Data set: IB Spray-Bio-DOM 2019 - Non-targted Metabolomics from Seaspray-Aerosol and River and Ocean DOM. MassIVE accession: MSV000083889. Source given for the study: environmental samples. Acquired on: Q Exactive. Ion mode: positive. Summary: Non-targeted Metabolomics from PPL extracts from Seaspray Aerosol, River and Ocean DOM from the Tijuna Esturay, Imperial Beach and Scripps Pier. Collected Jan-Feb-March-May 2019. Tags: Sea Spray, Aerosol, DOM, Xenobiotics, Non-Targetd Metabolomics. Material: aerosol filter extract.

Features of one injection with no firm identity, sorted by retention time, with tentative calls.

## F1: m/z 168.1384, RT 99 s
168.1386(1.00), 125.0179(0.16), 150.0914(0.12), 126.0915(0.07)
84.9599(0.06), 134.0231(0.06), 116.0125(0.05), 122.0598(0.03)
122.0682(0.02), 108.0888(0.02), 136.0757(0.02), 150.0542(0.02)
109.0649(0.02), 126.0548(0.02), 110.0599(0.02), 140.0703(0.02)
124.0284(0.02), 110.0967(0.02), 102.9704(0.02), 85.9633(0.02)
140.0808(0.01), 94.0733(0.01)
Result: Tentative composition C10H18NO+.

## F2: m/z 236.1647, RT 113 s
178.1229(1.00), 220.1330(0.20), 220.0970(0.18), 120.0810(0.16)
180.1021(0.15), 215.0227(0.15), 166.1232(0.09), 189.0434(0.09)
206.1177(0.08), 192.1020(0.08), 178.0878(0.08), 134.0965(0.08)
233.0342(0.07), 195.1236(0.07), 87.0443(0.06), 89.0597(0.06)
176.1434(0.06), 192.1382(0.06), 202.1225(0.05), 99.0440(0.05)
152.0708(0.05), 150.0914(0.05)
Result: Likely formula C14H21NO2 ([M+H]+, ion C14H22NO2+). Estimated probability 0.84.
Annotated peaks: 220.1330: C13H18NO2+ | 206.1177: C12H16NO2+ | 202.1225: C13H16NO+ | 192.1382: C12H18NO+ | 192.1020: C11H14NO2+ | 180.1021: C10H14NO2+ | 178.1229: C11H16NO+ | 176.1434: C12H18N+ | 166.1232: C10H16NO+ | 152.0708: C8H10NO2+ | 150.0914: C9H12NO+ | 134.0965: C9H12N+ | 120.0810: C8H10N+ | 99.0440: C5H7O2+ | 87.0443: C4H7O2+

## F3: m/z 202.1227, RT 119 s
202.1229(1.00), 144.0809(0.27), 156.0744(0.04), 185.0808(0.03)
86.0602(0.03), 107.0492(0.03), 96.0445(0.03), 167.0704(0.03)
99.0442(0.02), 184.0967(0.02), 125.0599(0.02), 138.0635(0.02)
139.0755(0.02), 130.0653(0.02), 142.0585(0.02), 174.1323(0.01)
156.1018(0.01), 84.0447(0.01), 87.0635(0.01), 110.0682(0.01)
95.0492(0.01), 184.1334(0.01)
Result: Tentative composition C13H16NO+. Estimated probability 0.63.
Annotated peaks: 202.1229: C13H16NO+ (precursor) | 144.0809: C10H10N+ | 130.0653: C9H8N+ | 107.0492: C7H7O+ | 96.0445: C5H6NO+ | 86.0602: C4H8NO+ | 84.0447: C4H6NO+
Possible structures for C13H15NO [M+H]+ (probability): 5-(1H-indol-3-yl)pentan-2-one, CC(=O)CCCc1c[nH]c2ccccc12, p=0.13 | none of these, p=0.87

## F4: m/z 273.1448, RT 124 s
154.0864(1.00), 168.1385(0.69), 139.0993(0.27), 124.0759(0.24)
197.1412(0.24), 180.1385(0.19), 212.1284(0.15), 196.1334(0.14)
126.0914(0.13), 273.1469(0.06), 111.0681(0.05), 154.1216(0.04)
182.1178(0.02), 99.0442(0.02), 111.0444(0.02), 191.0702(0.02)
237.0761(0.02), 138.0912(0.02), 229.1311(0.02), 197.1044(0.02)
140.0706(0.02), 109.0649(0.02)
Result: Tentative composition C12H21N2O5+. Another ion of the same compound would help confirm this. Estimated probability 0.57.
Annotated peaks: 273.1469: C12H21N2O5+ (precursor) | 212.1284: C11H18NO3+ | 196.1334: C11H18NO2+ | 180.1385: C11H18NO+ | 168.1385: C10H18NO+ | 154.0864: C8H12NO2+ | 126.0914: C7H12NO+ | 124.0759: C7H10NO+

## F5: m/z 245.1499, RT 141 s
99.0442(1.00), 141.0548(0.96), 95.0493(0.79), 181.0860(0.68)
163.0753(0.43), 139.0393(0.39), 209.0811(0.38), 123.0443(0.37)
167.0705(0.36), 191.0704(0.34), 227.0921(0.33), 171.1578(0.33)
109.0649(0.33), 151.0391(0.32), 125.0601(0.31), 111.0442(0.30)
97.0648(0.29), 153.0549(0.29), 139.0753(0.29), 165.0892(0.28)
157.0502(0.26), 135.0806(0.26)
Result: Tentative composition C11H21N2O4+. Estimated probability 0.68.
Annotated peaks: 181.0860: C10H13O3+ | 167.0705: C9H11O3+ | 163.0753: C10H11O2+ | 157.0502: C7H9O4+ | 153.0549: C8H9O3+ | 141.0548: C7H9O3+ | 139.0753: C8H11O2+ | 135.0806: C9H11O+ | 125.0601: C7H9O2+ | 123.0443: C7H7O2+ | 111.0442: C6H7O2+ | 109.0649: C7H9O+ | 99.0442: C5H7O2+ | 97.0648: C6H9O+ | 95.0493: C6H7O+

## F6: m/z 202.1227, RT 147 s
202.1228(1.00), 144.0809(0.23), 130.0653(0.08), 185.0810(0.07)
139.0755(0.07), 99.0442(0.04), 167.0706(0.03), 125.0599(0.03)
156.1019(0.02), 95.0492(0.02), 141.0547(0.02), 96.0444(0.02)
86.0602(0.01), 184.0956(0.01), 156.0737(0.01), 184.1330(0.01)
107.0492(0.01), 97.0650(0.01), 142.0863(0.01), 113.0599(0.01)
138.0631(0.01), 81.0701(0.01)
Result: Tentative composition C13H16NO+. Estimated probability 0.63.
Annotated peaks: 202.1228: C13H16NO+ (precursor) | 144.0809: C10H10N+ | 130.0653: C9H8N+ | 107.0492: C7H7O+ | 97.0650: C6H9O+ | 96.0444: C5H6NO+ | 95.0492: C6H7O+ | 86.0602: C4H8NO+
Possible structures for C13H15NO [M+H]+ (probability): 5-(1H-indol-3-yl)pentan-2-one, CC(=O)CCCc1c[nH]c2ccccc12, p=0.13 | none of these, p=0.87

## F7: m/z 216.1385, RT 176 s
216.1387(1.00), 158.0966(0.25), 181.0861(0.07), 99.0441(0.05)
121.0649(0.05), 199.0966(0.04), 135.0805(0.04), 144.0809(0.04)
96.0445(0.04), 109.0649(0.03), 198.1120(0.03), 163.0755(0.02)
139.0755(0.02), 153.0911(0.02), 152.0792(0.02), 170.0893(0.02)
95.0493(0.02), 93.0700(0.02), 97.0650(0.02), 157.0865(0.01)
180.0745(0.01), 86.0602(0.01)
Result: Likely formula C14H17NO ([M+H]+, ion C14H18NO+). Estimated probability 0.76.
Annotated peaks: 216.1387: C14H18NO+ (precursor) | 158.0966: C11H12N+ | 144.0809: C10H10N+ | 135.0805: C9H11O+ | 121.0649: C8H9O+ | 109.0649: C7H9O+ | 97.0650: C6H9O+ | 96.0445: C5H6NO+ | 95.0493: C6H7O+ | 93.0700: C7H9+ | 86.0602: C4H8NO+

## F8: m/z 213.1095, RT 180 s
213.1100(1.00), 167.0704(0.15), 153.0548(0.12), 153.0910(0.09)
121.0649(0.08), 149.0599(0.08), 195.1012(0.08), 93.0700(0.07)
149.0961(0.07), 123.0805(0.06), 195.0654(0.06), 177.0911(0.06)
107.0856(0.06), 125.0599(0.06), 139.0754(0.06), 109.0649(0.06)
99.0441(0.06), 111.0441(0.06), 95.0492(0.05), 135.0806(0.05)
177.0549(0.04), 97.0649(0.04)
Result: Low-mass fragments fit 167.0704 C9H11O3+, 153.0548 C8H9O3+, 139.0754 C8H11O2+. No confident formula. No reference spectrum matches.
